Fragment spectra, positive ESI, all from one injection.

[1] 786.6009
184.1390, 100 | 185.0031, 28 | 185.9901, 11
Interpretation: Tentative composition C44H85NO8P+. Retention time: 27.7 min.

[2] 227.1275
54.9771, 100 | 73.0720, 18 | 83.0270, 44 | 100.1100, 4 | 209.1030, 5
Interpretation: The ion is C12H19O4+. A better scan would help confirm this. Some main peaks are unassigned, so the spectrum may be mixed. Retention time: 27.7 min.

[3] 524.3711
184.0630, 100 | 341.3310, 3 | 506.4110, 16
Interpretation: Tentative composition C26H55NO7P+. A better scan would help confirm this. Retention time: 27.7 min.

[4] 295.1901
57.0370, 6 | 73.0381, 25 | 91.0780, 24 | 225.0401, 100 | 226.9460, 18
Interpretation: Likely siloxane background ion. Retention time: 27.7 min.

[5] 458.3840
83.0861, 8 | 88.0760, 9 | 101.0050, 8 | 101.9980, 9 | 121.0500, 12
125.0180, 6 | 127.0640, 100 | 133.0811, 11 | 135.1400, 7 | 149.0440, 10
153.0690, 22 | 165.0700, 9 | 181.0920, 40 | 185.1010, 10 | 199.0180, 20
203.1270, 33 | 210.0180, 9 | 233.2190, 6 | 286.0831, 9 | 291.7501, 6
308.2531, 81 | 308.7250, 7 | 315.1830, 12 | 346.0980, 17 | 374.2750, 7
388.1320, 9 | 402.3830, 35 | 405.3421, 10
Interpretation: No formula scored well. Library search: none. Retention time: 27.7 min.

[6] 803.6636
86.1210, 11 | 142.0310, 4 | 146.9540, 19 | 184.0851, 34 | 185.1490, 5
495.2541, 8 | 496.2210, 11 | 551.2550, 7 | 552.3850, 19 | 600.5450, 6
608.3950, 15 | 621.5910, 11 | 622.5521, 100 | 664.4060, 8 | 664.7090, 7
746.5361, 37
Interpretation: Tentatively the lipid PE O-40:2 (C45H88NO7P, [M+NH4]+). Retention time: 27.7 min.
Peak formulas, by exact mass: 621.5910: C39H77N2O3+ | 600.5450: C36H75NO3P+

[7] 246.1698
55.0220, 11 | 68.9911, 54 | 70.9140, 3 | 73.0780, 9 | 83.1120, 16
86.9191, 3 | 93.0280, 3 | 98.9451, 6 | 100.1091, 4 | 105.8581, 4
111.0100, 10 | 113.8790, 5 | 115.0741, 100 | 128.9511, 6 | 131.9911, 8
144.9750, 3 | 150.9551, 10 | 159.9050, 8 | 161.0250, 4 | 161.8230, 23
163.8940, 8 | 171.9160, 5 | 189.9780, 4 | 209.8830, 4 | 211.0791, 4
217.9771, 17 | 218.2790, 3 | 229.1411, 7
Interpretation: Tentative composition C12H24NO4+. Retention time: 27.7 min.

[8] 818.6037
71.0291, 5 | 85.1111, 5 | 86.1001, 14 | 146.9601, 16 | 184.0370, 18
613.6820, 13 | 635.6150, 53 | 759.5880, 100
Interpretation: C46H86NNaO7P+; most likely C46H86NO7P as [M+Na]+. No structure assigned. Class: Glycerophospholipids. A better scan would help confirm this. Retention time: 27.7 min.

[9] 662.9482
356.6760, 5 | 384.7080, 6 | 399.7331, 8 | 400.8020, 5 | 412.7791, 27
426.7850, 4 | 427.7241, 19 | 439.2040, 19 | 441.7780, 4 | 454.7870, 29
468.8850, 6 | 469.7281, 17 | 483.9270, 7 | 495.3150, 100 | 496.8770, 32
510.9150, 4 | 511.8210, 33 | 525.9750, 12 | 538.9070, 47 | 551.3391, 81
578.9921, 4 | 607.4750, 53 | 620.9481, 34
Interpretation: Likely inorganic or metal-containing ion. Retention time: 27.7 min.

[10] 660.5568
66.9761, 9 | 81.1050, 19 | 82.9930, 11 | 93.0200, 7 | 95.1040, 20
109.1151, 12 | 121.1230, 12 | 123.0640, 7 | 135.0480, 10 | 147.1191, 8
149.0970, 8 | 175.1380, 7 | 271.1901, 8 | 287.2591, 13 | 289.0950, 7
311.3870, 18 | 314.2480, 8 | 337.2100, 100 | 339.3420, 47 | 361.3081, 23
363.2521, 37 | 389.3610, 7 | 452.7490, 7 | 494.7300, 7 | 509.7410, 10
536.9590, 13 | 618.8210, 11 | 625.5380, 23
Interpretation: Tentative composition C41H74NO5+. Some main peaks are unassigned, so the spectrum may be mixed. Retention time: 27.7 min.

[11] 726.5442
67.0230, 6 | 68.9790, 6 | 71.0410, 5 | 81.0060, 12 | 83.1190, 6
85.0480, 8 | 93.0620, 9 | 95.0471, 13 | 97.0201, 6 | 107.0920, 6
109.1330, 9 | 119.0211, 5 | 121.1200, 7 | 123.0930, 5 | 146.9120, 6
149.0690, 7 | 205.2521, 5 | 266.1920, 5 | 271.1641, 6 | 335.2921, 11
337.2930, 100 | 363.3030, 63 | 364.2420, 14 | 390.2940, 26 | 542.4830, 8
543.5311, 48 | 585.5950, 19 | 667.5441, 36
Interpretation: Tentative composition C41H77NO7P+. A better scan would help confirm this. Retention time: 27.7 min.

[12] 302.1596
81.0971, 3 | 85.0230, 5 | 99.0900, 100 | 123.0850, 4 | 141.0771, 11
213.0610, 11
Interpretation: The ion is C14H24NO6+. A better scan would help confirm this. Retention time: 27.7 min.

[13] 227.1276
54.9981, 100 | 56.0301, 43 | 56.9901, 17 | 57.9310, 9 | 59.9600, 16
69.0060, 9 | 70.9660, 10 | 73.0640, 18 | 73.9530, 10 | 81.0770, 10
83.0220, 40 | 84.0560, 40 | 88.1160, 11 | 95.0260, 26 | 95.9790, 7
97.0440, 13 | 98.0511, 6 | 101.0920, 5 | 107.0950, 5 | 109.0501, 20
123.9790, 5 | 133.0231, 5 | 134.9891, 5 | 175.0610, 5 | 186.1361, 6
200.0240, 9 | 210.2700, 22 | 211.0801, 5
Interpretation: The ion is C12H19O4+. A better scan would help confirm this. Some main peaks are unassigned, so the spectrum may be mixed. Retention time: 27.7 min.

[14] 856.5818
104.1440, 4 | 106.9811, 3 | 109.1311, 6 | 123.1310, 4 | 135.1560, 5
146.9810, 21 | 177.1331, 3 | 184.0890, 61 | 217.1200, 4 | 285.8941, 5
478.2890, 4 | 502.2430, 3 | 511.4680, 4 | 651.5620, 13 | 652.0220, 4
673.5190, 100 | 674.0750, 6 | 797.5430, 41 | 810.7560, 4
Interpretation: Probably PC 40:6, C48H84NO8P, as [M+Na]+. Another ion of the same compound would help confirm this. Retention time: 27.7 min.
Peak formulas, by exact mass: 673.5190: C45H69O4+ | 146.9810: C2H5NaO4P+

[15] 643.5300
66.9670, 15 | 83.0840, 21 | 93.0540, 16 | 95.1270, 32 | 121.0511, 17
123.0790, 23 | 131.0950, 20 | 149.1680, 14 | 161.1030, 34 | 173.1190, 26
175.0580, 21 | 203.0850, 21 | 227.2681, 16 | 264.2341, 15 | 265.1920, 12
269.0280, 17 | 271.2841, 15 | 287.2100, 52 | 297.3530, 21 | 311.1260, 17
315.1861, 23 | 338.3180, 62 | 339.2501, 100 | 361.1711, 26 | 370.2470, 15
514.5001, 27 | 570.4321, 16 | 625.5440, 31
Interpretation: Tentative composition C41H71O5+. Another ion of the same compound would help confirm this. Retention time: 27.7 min.

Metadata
Organism or sample type: Homo sapiens
Acquired on: Orbitrap Eclipse
Study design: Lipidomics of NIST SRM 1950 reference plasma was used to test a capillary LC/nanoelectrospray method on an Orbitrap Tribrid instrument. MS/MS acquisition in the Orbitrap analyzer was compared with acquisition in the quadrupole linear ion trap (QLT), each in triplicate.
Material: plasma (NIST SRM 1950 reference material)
Method: MS/MS in quadrupole linear ion trap
Project: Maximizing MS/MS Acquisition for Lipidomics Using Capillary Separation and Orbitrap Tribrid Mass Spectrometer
Tags: lipidomics, nanoLC, tribrid instrument
